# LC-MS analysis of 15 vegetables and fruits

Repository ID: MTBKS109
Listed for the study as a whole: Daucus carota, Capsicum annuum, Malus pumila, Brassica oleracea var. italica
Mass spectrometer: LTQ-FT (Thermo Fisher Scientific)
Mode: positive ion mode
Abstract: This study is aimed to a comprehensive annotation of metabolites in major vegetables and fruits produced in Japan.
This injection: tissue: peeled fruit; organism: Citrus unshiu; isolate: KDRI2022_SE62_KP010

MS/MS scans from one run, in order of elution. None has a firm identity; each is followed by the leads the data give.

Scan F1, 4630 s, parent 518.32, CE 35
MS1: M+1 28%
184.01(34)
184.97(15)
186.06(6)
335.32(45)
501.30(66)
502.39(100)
Best ion formula, uncertain: C26H49NO7P+. This spectrum alone may not be enough to confirm it.

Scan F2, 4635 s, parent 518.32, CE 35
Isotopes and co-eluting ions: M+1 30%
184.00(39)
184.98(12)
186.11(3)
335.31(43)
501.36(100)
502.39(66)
Best ion formula, uncertain: C26H49NO7P+. This spectrum alone may not be enough to confirm it.

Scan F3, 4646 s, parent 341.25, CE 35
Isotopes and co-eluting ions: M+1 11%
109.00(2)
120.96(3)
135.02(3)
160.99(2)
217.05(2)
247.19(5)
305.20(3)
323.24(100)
Best ion formula, uncertain: C23H33O2+. This spectrum alone may not be enough to confirm it.

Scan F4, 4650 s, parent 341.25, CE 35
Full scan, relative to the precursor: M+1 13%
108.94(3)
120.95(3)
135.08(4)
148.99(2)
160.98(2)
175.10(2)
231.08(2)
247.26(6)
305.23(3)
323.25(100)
Best ion formula, uncertain: C23H33O2+. This spectrum alone may not be enough to confirm it.

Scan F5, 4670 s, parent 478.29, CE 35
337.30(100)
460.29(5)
Best ion formula, uncertain: C23H45NO7P+. This spectrum alone may not be enough to confirm it.

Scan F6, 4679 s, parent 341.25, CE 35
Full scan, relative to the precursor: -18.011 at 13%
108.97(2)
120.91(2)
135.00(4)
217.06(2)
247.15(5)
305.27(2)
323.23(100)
Best ion formula, uncertain: C23H33O2+. This spectrum alone may not be enough to confirm it.

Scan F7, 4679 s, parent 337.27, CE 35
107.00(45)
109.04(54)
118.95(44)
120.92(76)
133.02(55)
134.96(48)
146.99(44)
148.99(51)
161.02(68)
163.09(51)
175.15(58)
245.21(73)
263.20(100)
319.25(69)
Best ion formula, uncertain: C21H37O3+. This spectrum alone may not be enough to confirm it.

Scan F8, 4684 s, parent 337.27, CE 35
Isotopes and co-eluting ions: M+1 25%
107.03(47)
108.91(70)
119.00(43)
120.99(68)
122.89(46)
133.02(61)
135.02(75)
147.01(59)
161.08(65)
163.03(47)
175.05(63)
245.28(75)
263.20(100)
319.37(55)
Best ion formula, uncertain: C21H37O3+. This spectrum alone may not be enough to confirm it.
